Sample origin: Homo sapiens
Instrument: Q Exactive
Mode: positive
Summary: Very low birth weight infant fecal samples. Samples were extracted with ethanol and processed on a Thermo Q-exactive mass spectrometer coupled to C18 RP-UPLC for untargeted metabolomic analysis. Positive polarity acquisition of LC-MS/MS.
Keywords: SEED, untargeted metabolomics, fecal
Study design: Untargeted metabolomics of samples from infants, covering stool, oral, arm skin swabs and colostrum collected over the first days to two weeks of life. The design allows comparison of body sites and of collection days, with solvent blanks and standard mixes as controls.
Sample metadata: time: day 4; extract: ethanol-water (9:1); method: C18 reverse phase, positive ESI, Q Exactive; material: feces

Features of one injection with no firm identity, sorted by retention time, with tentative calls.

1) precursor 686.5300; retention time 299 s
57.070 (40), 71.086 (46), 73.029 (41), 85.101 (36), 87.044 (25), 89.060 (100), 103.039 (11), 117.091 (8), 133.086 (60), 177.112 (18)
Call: By mass alone: 103.039 C4H7O3+, 89.060 C4H9O2+, 87.044 C4H7O2+, 85.101 C6H13+, 73.029 C3H5O2+, 71.086 C5H11+, 57.070 C4H9+. Possible markers: 89.060 (polyethylene glycol unit). No confident formula. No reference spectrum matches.

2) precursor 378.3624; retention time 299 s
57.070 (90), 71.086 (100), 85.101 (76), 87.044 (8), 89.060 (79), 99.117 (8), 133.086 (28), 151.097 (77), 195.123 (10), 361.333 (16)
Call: By mass alone: 99.117 C7H15+, 89.060 C4H9O2+, 87.044 C4H7O2+, 85.101 C6H13+, 71.086 C5H11+, 57.070 C4H9+. Possible markers: 89.060 (polyethylene glycol unit). No confident formula. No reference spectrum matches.

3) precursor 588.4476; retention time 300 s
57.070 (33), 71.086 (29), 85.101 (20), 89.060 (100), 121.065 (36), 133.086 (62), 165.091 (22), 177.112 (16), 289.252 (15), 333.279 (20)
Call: [M+NH4]+ of C32H58O8; a weak lead is CCCCCCCCCCCCc1ccc(OCCOCCOCCOCCOCCOCCOCCO)cc1 or something close to it. Confidence 0.52.
Fragment ions: 57.070: C4H9+; 71.086: C5H11+; 85.101: C6H13+; 121.065: C8H9O+; 165.091: C10H13O2+; 289.252: C20H33O+
Structure candidates for C32H58O8 [M+NH4]+, most likely first: CCCCCCCCCCCCc1ccc(OCCOCCOCCOCCOCCOCCOCCO)cc1 (0.09); CCCCCCCCCCC(C)c1ccc(OCCOCCOCCOCCOCCOCCOCCO)cc1 (in silico) (0.03); other (0.88)

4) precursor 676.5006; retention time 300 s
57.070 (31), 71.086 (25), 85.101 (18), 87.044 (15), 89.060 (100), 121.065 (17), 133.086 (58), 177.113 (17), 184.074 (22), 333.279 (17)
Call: [M+NH4]+ of C36H66O10; a weak lead is CCCCCCCCCCCCc1ccc(OCCOCCOCCOCCOCCOCCOCCOCCOCCO)cc1 or something close to it. Likely class: Phenol ethers. Confidence 0.53.
Fragment ions: 57.070: C4H9+; 71.086: C5H11+; 85.101: C6H13+; 87.044: C4H7O2+; 121.065: C8H9O+; 184.074: C9H12O4+•; 333.279: C22H37O2+
Structure candidates for C36H66O10 [M+NH4]+, most likely first: CCCCCCCCCCCCc1ccc(OCCOCCOCCOCCOCCOCCOCCOCCOCCO)cc1 (0.31); other (0.69)

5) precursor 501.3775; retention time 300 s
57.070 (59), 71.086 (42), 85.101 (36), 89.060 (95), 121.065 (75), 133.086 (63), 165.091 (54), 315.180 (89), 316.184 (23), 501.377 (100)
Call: [M+Na]+ of C26H54O7; a weak lead is 3,6,9,12,15,18-Hexaoxadotriacontan-1-ol, CCCCCCCCCCCCCCOCCOCCOCCOCCOCCOCCO or something close to it. Likely class: Organooxygen compounds. This ion alone may not settle the call. Confidence 0.54.
Fragment ions: 57.070: C4H9+; 71.086: C5H11+; 85.101: C6H13+; 121.065: C8H9O+; 165.091: C10H13O2+; 315.180: C14H28NaO6+; 501.377: precursor

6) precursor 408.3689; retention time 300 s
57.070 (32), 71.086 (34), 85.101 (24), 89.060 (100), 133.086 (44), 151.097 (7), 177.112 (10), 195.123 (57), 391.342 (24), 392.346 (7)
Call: [M+NH4]+ of C22H46O5; a weak lead is 2-[2-[2-(2-tetradecoxyethoxy)ethoxy]ethoxy]ethanol, CCCCCCCCCCCCCCOCCOCCOCCOCCO or something close to it. Likely class: Organooxygen compounds. Confidence 0.69.
Fragment ions: 57.070: C4H9+; 71.086: C5H11+; 85.101: C6H13+; 151.097: C6H15O4+; 195.123: C8H19O5+; 391.342: C22H47O5+ loss of NH3
Structure candidates for C22H46O5 [M+NH4]+, most likely first: 2-[2-[2-(2-tetradecoxyethoxy)ethoxy]ethoxy]ethanol, CCCCCCCCCCCCCCOCCOCCOCCOCCO (0.69); other (0.31)

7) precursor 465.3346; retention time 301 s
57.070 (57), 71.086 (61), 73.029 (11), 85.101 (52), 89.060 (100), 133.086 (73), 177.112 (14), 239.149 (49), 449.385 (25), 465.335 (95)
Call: Best ion formula, uncertain: C29H46NaO3+. This ion alone may not settle the call. Confidence 0.89.
Fragment ions: 57.070: C4H9+; 71.086: C5H11+; 73.029: C3H5O2+; 85.101: C6H13+; 465.335: precursor

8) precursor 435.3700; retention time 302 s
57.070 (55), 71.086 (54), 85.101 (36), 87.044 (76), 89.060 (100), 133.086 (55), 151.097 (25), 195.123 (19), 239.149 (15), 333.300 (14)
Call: Best ion formula, uncertain: C24H51O6+. Confidence 0.55.
Fragment ions: 57.070: C4H9+; 71.086: C5H11+; 85.101: C6H13+; 87.044: C4H7O2+; 151.097: C6H15O4+; 195.123: C8H19O5+; 239.149: C10H23O6+; 333.300: C19H41O4+
Structure candidates for C24H50O6 [M+H]+, most likely first: CCCCCCCCCCCCCCOCCOCCOCCOCCOCCO (0.43); other (0.57)

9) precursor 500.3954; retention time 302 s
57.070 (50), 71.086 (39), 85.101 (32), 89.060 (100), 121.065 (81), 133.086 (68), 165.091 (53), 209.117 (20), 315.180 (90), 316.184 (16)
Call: [M+NH4]+ of C28H50O6; a weak lead is CCCCCCCCCCCCc1ccc(OCCOCCOCCOCCOCCO)cc1 or something close to it. Likely class: Benzene and substituted derivatives. Confidence 0.51.
Fragment ions: 57.070: C4H9+; 71.086: C5H11+; 85.101: C6H13+; 121.065: C8H9O+; 165.091: C10H13O2+; 209.117: C12H17O3+; 315.180: C16H27O6+
Structure candidates for C28H50O6 [M+NH4]+, most likely first: CCCCCCCCCCCCc1ccc(OCCOCCOCCOCCOCCO)cc1 (0.17); CCCCCCCCCC(C)(C)c1ccc(OCCOCCOCCOCCOCCO)cc1 (in silico) (0.05); other (0.78)

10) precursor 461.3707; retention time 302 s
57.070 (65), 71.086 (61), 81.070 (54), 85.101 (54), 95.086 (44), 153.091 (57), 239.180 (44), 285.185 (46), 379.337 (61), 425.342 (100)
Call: By mass alone: 95.086 C7H11+, 85.101 C6H13+, 81.070 C6H9+, 71.086 C5H11+, 57.070 C4H9+. No confident formula. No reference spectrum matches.

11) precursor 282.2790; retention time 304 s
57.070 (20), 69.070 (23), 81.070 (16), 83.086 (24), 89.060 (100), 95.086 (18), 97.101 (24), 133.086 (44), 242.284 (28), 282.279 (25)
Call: The ion is C18H36NO+. This scan alone may not settle the call. Confidence 0.93.
Fragment ions: 57.070: C4H9+; 69.070: C5H9+; 81.070: C6H9+; 83.086: C6H11+; 95.086: C7H11+; 97.101: C7H13+; 282.279: precursor

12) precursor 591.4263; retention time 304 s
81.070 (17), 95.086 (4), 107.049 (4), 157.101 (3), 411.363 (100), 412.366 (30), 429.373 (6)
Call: [M+H]+ of C35H58O7; a weak lead is CCC(CCC(C)C1CCC2C3C(=O)C=C4CC(OC5OC(CO)C(O)C(O)C5O)CCC4(C)C3CCC12C)C(C)C or something close to it. Likely class: Steroids and steroid derivatives. Confidence 0.67.
Fragment ions: 81.070: C6H9+; 411.363: C29H47O+; 429.373: C29H49O2+
Structure candidates for C35H58O7 [M+H]+, most likely first: CCC(CCC(C)C1CCC2C3C(=O)C=C4CC(OC5OC(CO)C(O)C(O)C5O)CCC4(C)C3CCC12C)C(C)C (0.67); other (0.33)

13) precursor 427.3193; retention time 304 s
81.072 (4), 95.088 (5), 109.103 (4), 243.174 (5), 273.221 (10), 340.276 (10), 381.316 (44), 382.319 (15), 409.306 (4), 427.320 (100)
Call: The ion is C28H43O3+. This scan alone may not settle the call. Confidence 0.90.
Fragment ions: 243.174: C17H23O+; 273.221: C19H29O+; 340.276: C24H36O+•; 381.316: C27H41O+ loss of CH2O2; 427.320: precursor

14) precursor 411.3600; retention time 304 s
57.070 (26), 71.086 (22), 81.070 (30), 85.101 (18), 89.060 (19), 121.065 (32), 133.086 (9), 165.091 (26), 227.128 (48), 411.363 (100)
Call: Best ion formula, uncertain: C29H47O+. Confidence 0.54.
Fragment ions: 57.070: C4H9+; 71.086: C5H11+; 81.070: C6H9+; 85.101: C6H13+; 121.065: C8H9O+; 411.363: precursor
Structure candidates for C29H46O [M+H]+, most likely first: Stigmasta-3,5-dien-7-one, CCC(CCC(C)C1CCC2C3C(=O)C=C4C=CCCC4(C)C3CCC12C)C(C)C (0.34); CCC(CCC(C)C1CCC2C3=CC=C4CC(O)C=CC4(C)C3CCC21C)C(C)C (0.04); other (0.62)

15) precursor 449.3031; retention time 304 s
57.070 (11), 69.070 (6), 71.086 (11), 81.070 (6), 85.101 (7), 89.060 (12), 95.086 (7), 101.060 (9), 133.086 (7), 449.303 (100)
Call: C28H42NaO3+; most likely C28H42O3 as [M+Na]+. No structure assigned. This ion alone may not settle the call. Confidence 0.88.
Fragment ions: 57.070: C4H9+; 69.070: C5H9+; 71.086: C5H11+; 81.070: C6H9+; 85.101: C6H13+; 95.086: C7H11+; 101.060: C5H9O2+; 449.303: precursor

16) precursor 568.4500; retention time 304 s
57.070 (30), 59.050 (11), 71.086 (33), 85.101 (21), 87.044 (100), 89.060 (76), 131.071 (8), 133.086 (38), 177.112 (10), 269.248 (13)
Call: By mass alone: 89.060 C4H9O2+, 87.044 C4H7O2+, 85.101 C6H13+, 71.086 C5H11+, 59.050 C3H7O+, 57.070 C4H9+. Possible markers: 89.060 (polyethylene glycol unit). No confident formula. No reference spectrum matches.

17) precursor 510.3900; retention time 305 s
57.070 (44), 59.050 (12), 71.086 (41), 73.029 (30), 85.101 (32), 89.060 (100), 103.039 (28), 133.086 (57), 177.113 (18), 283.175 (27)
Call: By mass alone: 103.039 C4H7O3+, 89.060 C4H9O2+, 85.101 C6H13+, 73.029 C3H5O2+, 71.086 C5H11+, 59.050 C3H7O+, 57.070 C4H9+. Possible markers: 89.060 (polyethylene glycol unit). Formula candidates: C26H57NO6P+ 0.17. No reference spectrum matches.

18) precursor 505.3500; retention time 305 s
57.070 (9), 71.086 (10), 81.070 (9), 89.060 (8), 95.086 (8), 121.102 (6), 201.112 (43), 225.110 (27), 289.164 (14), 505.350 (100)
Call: Best ion formula, uncertain: C28H50NaO6+. Confidence 0.58.
Fragment ions: 57.070: C4H9+; 71.086: C5H11+; 81.070: C6H9+; 95.086: C7H11+; 121.102: C9H13+; 201.112: C10H17O4+; 225.110: C10H18NaO4+; 505.350: precursor

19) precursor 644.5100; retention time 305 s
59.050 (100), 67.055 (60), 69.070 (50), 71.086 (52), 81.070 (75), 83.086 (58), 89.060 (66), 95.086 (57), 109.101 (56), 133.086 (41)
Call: Formula candidates: C36H70NO8+ 0.52. Under C36H70NO8+: peaks explained: 109.101 C8H13+, 95.086 C7H11+, 83.086 C6H11+, 81.070 C6H9+, 71.086 C5H11+, 69.070 C5H9+, 67.055 C5H7+, 59.050 C3H7O+. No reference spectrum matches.

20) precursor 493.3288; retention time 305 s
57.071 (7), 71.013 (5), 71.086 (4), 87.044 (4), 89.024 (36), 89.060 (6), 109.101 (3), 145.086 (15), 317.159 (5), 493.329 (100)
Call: Best ion formula, uncertain: C30H46NaO4+. This scan alone may not settle the call. Confidence 0.84.
Fragment ions: 57.071: C4H9+; 71.013: C3H3O2+; 71.086: C5H11+; 87.044: C4H7O2+; 89.024: C3H5O3+; 109.101: C8H13+; 145.086: C7H13O3+; 493.329: precursor
Structure candidates for C30H46O4 [M+Na]+, most likely first: enoxolone, CC1(C(=O)O)CCC2(C)CCC3(C)C(=CC(=O)C4C5(C)CCC(O)C(C)(C)C5CCC43C)C2C1 (0.15); other (0.85)

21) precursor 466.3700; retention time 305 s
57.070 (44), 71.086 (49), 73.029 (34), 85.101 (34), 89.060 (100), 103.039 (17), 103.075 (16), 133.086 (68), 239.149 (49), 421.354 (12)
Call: By mass alone: 103.039 C4H7O3+, 89.060 C4H9O2+, 85.101 C6H13+, 73.029 C3H5O2+, 71.086 C5H11+, 57.070 C4H9+. Possible markers: 89.060 (polyethylene glycol unit). No confident formula. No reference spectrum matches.

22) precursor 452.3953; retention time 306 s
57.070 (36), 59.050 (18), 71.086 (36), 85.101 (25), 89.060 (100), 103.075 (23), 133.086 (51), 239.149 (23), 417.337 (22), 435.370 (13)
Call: [M+NH4]+ of C24H50O6; a weak lead is CCCCCCCCCCCCCCOCCOCCOCCOCCOCCO or something close to it. Likely class: Organooxygen compounds. Confidence 0.53.
Fragment ions: 57.070: C4H9+; 59.050: C3H7O+; 71.086: C5H11+; 85.101: C6H13+; 103.075: C5H11O2+; 239.149: C10H23O6+; 435.370: C24H51O6+ loss of NH3
Structure candidates for C24H50O6 [M+NH4]+, most likely first: CCCCCCCCCCCCCCOCCOCCOCCOCCOCCO (0.53); other (0.47)

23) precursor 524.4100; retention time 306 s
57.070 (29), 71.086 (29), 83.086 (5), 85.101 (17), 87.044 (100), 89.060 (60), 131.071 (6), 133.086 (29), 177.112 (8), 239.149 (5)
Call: By mass alone: 89.060 C4H9O2+, 87.044 C4H7O2+, 85.101 C6H13+, 83.086 C6H11+, 71.086 C5H11+, 57.070 C4H9+. Possible markers: 89.060 (polyethylene glycol unit). Formula candidates: C27H59NO6P+ 0.20. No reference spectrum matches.

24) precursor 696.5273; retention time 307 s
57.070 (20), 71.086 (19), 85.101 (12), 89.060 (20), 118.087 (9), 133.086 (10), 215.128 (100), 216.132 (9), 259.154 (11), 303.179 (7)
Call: C36H74NO11+; most likely C36H70O11 as [M+NH4]+. No structure assigned. Confidence 0.78.
Fragment ions: 57.070: C4H9+; 71.086: C5H11+; 85.101: C6H13+; 89.060: C4H9O2+; 215.128: C11H19O4+; 259.154: C13H23O5+; 303.179: C15H27O6+
Structure candidates for C36H70O11 [M+NH4]+, most likely first: CCCCCCCCCCCCCOCCOCCOCCOCCOCCOCCOCCOC(=O)CCCCCCCC(=O)O (in silico) (0.12); other (0.88)

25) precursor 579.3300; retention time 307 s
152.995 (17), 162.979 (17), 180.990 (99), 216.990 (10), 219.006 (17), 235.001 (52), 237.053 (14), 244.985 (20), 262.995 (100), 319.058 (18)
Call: Best ion formula, uncertain: C28H52O10P+. Confidence 0.67.
Fragment ions: 152.995: C3H6O5P+; 162.979: C4H4O5P+; 180.990: C4H6O6P+; 216.990: C7H6O6P+; 219.006: C7H8O6P+; 235.001: C7H8O7P+; 237.053: C8H14O6P+; 244.985: C8H6O7P+; 262.995: C8H8O8P+

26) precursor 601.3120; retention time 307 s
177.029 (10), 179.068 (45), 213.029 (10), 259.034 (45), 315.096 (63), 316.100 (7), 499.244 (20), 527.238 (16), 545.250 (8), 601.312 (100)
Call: C28H51NaO10P+; most likely C28H51O10P as [M+Na]+. No structure assigned. Confidence 0.83.
Fragment ions: 177.029: C4H11NaO4P+; 179.068: C8H12NaO3+; 213.029: C7H11NaO4P+; 259.034: C8H13NaO6P+; 315.096: C12H21NaO6P+; 527.238: C24H41NaO9P+ loss of C4H10O; 545.250: C24H43NaO10P+ loss of C4H8; 601.312: precursor

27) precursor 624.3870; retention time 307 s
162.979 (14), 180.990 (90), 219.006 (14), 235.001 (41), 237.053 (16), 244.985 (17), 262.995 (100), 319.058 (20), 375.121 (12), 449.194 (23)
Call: Best ion formula, uncertain: C30H59NO10P+. Confidence 0.67.
Fragment ions: 162.979: C4H4O5P+; 180.990: C4H6O6P+; 219.006: C7H8O6P+; 235.001: C7H8O7P+; 237.053: C8H14O6P+; 244.985: C8H6O7P+; 262.995: C8H8O8P+; 319.058: C12H16O8P+

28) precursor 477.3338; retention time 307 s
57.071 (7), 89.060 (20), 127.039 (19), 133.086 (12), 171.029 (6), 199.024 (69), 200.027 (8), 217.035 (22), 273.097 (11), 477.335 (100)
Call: By mass alone: 89.060 C4H9O2+, 57.071 C4H9+. Possible markers: 89.060 (polyethylene glycol unit). No confident formula. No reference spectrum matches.

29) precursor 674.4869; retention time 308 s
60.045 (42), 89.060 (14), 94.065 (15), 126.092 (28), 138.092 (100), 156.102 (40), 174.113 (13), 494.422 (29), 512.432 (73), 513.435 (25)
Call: Losses from the precursor: C6H10O5 to 512.432, C6H12O6 to 494.422. By mass alone: 94.065 C6H8N+, 89.060 C4H9O2+, 60.045 C2H6NO+. Formula candidates: C36H68NO10+ 0.10. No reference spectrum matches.

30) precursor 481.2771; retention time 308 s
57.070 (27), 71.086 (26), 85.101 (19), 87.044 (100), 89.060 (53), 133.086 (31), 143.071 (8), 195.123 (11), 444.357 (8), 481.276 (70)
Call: C24H42NaO8+; most likely C24H42O8 as [M+Na]+. No structure assigned. This ion alone may not settle the call. Confidence 0.85.
Fragment ions: 57.070: C4H9+; 71.086: C5H11+; 85.101: C6H13+; 87.044: C4H7O2+; 89.060: C4H9O2+; 143.071: C7H11O3+; 195.123: C8H19O5+; 481.276: precursor

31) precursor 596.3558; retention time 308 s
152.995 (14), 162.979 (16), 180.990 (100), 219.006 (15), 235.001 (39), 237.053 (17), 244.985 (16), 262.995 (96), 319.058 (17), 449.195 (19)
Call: C28H55NO10P+; most likely C28H51O10P as [M+NH4]+. No structure assigned. Confidence 0.79.
Fragment ions: 152.995: C3H6O5P+; 162.979: C4H4O5P+; 180.990: C4H6O6P+; 219.006: C7H8O6P+; 235.001: C7H8O7P+; 237.053: C8H14O6P+; 244.985: C8H6O7P+; 262.995: C8H8O8P+; 319.058: C12H16O8P+
Structure candidates for C28H51O10P [M+NH4]+, most likely first: CCCCOC(=O)CC(C(=O)OCCCC)P(=O)(OCCCC)C(CC(=O)OCCCC)C(=O)OCCCC (in silico) (0.16); other (0.84)

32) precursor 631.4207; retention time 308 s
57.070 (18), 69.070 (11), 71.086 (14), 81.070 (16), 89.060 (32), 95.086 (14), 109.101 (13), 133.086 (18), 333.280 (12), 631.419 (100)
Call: By mass alone: 109.101 C8H13+, 95.086 C7H11+, 89.060 C4H9O2+, 81.070 C6H9+, 71.086 C5H11+, 69.070 C5H9+, 57.070 C4H9+. Possible markers: 89.060 (polyethylene glycol unit). No confident formula. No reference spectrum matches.

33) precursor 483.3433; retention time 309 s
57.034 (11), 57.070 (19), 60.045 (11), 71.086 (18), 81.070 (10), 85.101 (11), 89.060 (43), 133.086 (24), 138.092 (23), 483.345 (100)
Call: Best ion formula, uncertain: C26H47N2O6+. This spectrum alone may not be enough to confirm it. Confidence 0.62.
Fragment ions: 57.034: C3H5O+; 57.070: C4H9+; 60.045: C2H6NO+; 71.086: C5H11+; 81.070: C6H9+; 85.101: C6H13+; 138.092: C8H12NO+; 483.345: precursor
Structure candidates for C26H43NO6 [M+NH4]+, most likely first: glycohyocholic acid, CC(CCC(=O)NCC(=O)O)C1CCC2C3C(O)C(O)C4CC(O)CCC4(C)C3CCC12C (0.08); CC(CCC(=O)NCC(=O)O)C1CCC2C3(O)CCC4CC(O)CCC4(C)C3CC(O)C12C (0.04); glycocholic acid, CC(CCC(=O)NCC(=O)O)C1CCC2C3C(O)CC4CC(O)CCC4(C)C3CC(O)C12C (0.03); other (0.85)

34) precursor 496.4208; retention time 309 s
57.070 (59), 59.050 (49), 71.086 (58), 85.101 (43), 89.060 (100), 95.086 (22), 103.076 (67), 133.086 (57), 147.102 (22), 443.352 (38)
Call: Best ion formula, uncertain: C26H58NO7+. Confidence 0.52.
Fragment ions: 57.070: C4H9+; 59.050: C3H7O+; 71.086: C5H11+; 85.101: C6H13+; 95.086: C7H11+; 103.076: C5H11O2+; 147.102: C7H15O3+
Structure candidates for C26H54O7 [M+NH4]+, most likely first: CCCCCCCCCCCCCOCCOCCOCCOCCOCCOCCOC (0.22); 3,6,9,12,15,18-Hexaoxadotriacontan-1-ol, CCCCCCCCCCCCCCOCCOCCOCCOCCOCCOCCO (0.04); other (0.74)
